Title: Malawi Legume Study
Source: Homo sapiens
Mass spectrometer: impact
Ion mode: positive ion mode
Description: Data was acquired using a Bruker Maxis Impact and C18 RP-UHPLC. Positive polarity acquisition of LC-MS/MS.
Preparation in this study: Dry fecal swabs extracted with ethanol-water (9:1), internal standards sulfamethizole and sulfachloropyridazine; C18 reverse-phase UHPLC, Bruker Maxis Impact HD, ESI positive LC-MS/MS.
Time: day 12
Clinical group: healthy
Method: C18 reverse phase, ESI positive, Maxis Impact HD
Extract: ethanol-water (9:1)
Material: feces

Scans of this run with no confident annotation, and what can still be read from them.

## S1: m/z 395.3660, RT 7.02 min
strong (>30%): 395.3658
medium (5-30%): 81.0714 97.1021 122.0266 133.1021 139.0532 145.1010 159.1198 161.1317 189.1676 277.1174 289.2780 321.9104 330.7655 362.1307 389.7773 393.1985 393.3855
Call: Best ion formula, uncertain: C29H47+. This spectrum alone may not be enough to confirm it.

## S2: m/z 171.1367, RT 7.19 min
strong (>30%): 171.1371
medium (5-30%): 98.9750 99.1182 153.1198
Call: Best ion formula, uncertain: C10H19O2+. Possibly formed in the source.

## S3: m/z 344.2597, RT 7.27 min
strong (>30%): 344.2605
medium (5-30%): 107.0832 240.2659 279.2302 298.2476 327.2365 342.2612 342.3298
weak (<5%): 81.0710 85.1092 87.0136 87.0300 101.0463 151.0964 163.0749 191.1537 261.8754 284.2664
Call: Precursor loses NH3 to 327.2365. Small ions: 81.0710 C6H9+.
